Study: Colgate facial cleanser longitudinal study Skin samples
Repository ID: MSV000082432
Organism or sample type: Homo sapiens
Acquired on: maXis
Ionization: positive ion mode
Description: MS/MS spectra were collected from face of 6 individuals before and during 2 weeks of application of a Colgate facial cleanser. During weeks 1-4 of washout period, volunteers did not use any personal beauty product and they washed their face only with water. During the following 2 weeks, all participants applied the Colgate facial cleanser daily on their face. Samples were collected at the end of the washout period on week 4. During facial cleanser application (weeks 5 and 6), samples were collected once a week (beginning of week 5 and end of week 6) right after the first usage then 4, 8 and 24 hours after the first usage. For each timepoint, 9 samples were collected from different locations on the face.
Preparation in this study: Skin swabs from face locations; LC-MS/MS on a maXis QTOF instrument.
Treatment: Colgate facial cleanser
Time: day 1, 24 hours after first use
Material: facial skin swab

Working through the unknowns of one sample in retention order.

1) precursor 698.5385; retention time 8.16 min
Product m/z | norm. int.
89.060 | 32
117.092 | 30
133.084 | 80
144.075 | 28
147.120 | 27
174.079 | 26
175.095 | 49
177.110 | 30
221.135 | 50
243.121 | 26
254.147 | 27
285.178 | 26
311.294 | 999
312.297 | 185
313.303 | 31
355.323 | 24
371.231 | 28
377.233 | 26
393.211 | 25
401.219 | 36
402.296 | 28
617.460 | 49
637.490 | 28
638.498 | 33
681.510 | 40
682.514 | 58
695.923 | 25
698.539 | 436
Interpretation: [M+NH4]+ of C36H72O11; a weak lead is CCCCCCCCCCCCCCCCCC(=O)OCCOCCOCCOCCOCCOCCOCCOCCOCCO or something close to it. Likely class: Fatty Acyls. Confidence 0.66.
Possible structures for C36H72O11 [M+NH4]+ (probability): CCCCCCCCCCCCCCCCCC(=O)OCCOCCOCCOCCOCCOCCOCCOCCOCCO 66%; something else 34%
Peak formulas, by exact mass: m/z 133.084 C6H13O3+; m/z 175.095 C8H15O4+; m/z 311.294 C20H39O2+; m/z 617.460 C34H65O9+ (C2H11NO2 lost); m/z 681.510 C36H73O11+ (NH3 lost); m/z 682.514 C35H72NO11+ (CH4 lost); m/z 698.539 precursor

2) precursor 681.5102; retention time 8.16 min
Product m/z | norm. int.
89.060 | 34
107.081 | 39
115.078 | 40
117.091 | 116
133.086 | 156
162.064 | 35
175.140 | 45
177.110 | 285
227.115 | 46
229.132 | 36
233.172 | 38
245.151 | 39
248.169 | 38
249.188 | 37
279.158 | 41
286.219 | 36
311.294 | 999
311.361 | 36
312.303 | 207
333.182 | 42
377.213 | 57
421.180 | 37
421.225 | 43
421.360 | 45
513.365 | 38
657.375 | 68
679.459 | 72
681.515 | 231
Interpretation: C36H73O11+; most likely C36H72O11 as [M+H]+. No structure assigned. This scan alone may not settle the call. Confidence 0.78.
Possible structures for C36H72O11 [M+H]+ (probability): CCCCCCCCCCCCCCCCCC(=O)OCCOCCOCCOCCOCCOCCOCCOCCOCCO 21%; something else 79%
Peak formulas, by exact mass: m/z 117.091 C6H13O2+; m/z 133.086 C6H13O3+; m/z 279.158 C16H23O4+; m/z 311.294 C20H39O2+; m/z 681.515 precursor

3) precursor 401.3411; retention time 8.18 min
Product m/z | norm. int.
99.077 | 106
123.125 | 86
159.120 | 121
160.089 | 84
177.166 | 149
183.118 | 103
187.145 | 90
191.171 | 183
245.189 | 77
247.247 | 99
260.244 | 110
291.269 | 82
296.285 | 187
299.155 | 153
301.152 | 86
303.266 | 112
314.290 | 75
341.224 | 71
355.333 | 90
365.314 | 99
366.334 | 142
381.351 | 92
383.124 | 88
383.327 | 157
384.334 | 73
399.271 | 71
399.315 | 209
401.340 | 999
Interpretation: Best ion formula, uncertain: C27H45O2+.

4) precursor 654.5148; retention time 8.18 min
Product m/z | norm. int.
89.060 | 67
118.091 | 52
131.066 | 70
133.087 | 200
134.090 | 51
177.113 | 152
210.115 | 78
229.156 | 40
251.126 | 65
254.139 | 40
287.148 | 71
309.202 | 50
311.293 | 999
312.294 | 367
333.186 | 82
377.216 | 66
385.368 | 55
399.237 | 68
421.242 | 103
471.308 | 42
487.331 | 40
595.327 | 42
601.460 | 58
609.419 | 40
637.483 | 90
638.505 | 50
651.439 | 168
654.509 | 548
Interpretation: C34H72NO10+; most likely C34H68O10 as [M+NH4]+. No structure assigned. Confidence 0.75.
Possible structures for C34H68O10 [M+NH4]+ (probability): CCCCCCCCCCCCCCCCCC(=O)OCCOCCOCCOCCOCCOCCOCCOCCO 44%; CC(C)CCCCCCCCCCCCCCC(=O)OCCOCCOCCOCCOCCOCCOCCOCCO 6%; something else 50%
Peak formulas, by exact mass: m/z 251.126 C14H19O4+; m/z 254.139 C13H20NO4+; m/z 287.148 C14H23O6+; m/z 311.293 C20H39O2+; m/z 385.368 C24H49O3+; m/z 637.483 C34H69O10+ (NH3 lost); m/z 654.509 precursor

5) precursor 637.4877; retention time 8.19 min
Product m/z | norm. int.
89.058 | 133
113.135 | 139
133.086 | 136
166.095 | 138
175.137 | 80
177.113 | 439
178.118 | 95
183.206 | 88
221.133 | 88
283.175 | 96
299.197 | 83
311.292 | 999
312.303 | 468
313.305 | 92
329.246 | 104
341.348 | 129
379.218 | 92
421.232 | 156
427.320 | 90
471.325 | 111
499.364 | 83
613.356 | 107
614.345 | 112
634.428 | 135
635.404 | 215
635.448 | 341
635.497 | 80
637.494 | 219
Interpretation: C34H69O10+; most likely C34H68O10 as [M+H]+. No structure assigned. Confidence 0.82.
Possible structures for C34H68O10 [M+H]+ (probability): CCCCCCCCCCCCCCCCCC(=O)OCCOCCOCCOCCOCCOCCOCCOCCO 37%; something else 63%
Peak formulas, by exact mass: m/z 221.133 C17H17+; m/z 283.175 C12H27O7+; m/z 311.292 C20H39O2+; m/z 329.246 C22H33O2+; m/z 637.494 precursor

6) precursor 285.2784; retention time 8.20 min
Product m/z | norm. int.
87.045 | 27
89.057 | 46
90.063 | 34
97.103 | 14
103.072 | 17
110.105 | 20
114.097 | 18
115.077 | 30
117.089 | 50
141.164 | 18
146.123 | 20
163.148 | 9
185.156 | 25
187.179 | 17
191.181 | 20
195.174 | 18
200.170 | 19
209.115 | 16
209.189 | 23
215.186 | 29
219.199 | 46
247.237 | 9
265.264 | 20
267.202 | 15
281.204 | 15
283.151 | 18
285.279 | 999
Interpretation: Best ion formula, uncertain: C18H37O2+.

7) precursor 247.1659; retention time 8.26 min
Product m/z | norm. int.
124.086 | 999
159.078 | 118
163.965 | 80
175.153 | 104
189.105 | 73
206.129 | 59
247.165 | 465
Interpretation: Composition C12H19N6+; not identified further. This scan alone may not settle the call. Confidence 0.97.
Peak formulas, by exact mass: m/z 124.086 C6H10N3+; m/z 247.165 precursor

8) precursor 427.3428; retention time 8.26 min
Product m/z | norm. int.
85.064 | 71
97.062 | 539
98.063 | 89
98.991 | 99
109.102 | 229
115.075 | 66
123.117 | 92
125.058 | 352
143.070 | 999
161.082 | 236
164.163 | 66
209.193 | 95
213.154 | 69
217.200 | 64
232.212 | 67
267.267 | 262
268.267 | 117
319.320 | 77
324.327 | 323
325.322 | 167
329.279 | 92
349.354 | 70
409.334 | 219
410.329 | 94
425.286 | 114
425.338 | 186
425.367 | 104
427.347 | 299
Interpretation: Best ion formula, uncertain: C25H47O5+. This scan alone may not settle the call. Confidence 0.81.
Peak formulas, by exact mass: m/z 85.064 C5H9O+; m/z 109.102 C8H13+; m/z 115.075 C6H11O2+; m/z 123.117 C9H15+; m/z 125.058 C7H9O2+; m/z 143.070 C7H11O3+; m/z 161.082 C7H13O4+; m/z 267.267 C18H35O+; m/z 409.334 C25H45O4+ (H2O lost)

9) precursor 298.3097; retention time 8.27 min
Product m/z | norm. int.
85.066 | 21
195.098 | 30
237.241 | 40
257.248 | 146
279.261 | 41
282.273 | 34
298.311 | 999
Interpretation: Best ion formula, uncertain: C19H40NO+.

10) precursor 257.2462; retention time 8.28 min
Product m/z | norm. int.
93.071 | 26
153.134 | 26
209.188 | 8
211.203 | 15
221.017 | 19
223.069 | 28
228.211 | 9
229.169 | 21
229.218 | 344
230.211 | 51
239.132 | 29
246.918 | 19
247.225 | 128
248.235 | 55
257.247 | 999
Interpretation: [M+H]+ of C16H32O2; a weak lead is Ethyl myristate, CCCCCCCCCCCCCC(=O)OCC or something close to it. Likely class: Fatty Acyls. This scan alone may not settle the call. Confidence 0.61.
Possible structures for C16H32O2 [M+H]+ (probability): Ethyl myristate, CCCCCCCCCCCCCC(=O)OCC 61%; Octyl octanoate, CCCCCCCCOC(=O)CCCCCCC 4%; something else 35%
Peak formulas, by exact mass: m/z 93.071 C7H9+; m/z 229.218 C14H29O2+ (C2H4 lost); m/z 257.247 precursor

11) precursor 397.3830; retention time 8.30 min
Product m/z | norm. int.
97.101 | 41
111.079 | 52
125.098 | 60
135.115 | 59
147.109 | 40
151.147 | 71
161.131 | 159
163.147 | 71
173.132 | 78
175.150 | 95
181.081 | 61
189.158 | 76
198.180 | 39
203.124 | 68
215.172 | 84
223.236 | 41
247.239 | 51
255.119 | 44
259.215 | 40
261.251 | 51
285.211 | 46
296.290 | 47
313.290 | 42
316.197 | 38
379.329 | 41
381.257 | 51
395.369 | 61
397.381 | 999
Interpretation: Best ion formula, uncertain: C29H49+. This scan alone may not settle the call.

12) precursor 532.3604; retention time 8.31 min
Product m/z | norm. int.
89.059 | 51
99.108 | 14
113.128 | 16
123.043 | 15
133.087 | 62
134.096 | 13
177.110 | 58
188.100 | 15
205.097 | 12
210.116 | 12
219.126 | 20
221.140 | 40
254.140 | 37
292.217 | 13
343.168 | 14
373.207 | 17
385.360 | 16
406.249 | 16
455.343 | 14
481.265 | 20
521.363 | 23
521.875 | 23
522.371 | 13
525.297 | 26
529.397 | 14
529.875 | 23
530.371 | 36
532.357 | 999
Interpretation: Small ions: 134.096 C9H12N+, 89.059 C4H9O2+. Commonly read as 89.059 (polyethylene glycol unit), though other structures fit.

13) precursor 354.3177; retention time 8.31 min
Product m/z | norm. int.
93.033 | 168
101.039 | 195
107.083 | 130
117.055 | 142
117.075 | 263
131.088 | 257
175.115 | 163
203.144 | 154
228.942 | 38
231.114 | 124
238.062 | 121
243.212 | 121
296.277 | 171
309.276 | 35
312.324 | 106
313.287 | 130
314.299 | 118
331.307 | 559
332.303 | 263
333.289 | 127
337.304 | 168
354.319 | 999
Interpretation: Small ions: 117.055 C5H9O3+, 101.039 C8H5+.

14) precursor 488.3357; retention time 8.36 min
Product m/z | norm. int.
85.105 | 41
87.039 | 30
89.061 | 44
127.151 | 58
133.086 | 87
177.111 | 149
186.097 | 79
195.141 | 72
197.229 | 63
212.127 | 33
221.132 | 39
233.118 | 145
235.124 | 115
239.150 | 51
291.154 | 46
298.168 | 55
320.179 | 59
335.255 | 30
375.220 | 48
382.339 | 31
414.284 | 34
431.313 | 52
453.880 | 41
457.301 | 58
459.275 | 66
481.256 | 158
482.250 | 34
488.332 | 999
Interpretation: Best ion formula, uncertain: C29H46NO5+. This ion alone may not settle the call.

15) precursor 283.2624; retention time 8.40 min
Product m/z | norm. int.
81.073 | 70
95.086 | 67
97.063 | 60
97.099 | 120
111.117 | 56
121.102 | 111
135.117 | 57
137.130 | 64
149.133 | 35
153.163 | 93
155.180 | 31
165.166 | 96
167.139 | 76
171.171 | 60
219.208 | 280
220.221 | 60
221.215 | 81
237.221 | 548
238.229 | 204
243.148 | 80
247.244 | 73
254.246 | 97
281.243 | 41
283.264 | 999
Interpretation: Probably FA 16:1 ethyl ester, C18H34O2, as [M+H]+. Confidence 0.84.
Peak formulas, by exact mass: m/z 95.086 C7H11+; m/z 97.063 C6H9O+; m/z 111.117 C8H15+; m/z 121.102 C9H13+; m/z 135.117 C10H15+; m/z 149.133 C11H17+; m/z 153.163 C11H21+; m/z 155.180 C11H23+; m/z 237.221 C16H29O+ (C2H6O lost); m/z 283.264 precursor

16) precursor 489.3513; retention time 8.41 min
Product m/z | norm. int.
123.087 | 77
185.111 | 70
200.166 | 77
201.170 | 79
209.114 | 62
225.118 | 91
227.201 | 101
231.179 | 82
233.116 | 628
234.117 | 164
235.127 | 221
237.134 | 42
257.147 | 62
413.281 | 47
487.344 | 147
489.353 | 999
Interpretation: Best ion formula, uncertain: C28H50NaO5+. This scan alone may not settle the call.

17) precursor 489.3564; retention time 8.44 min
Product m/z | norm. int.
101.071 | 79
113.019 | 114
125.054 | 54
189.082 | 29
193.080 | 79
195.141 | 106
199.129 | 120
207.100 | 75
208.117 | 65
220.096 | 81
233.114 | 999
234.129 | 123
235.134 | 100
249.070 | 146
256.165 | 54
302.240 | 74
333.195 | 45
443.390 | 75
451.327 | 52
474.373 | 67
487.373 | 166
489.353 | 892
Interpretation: Composition C30H49O5+; not identified further. This scan alone may not settle the call. Some main peaks are unassigned, so the spectrum may be mixed.

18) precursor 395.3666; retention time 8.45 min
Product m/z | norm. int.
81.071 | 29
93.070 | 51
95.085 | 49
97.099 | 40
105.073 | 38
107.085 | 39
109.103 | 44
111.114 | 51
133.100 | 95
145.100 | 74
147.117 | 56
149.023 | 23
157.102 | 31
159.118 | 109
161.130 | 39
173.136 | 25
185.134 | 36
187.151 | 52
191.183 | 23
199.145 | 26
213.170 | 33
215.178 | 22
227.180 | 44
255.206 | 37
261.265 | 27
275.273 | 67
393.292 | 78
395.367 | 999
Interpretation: Best ion formula, uncertain: C29H47+.

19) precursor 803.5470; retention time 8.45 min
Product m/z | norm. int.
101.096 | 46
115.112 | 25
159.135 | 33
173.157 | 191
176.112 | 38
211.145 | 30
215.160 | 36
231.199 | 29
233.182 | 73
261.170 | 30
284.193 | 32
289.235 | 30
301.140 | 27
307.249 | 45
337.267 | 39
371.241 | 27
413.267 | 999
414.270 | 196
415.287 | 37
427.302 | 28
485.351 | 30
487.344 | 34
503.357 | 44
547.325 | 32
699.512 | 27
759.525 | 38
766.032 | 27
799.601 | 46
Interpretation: Composition C48H76NaO8+; not identified further. This scan alone may not settle the call. Confidence 0.96.
Peak formulas, by exact mass: m/z 101.096 C6H13O+; m/z 307.249 C16H35O5+
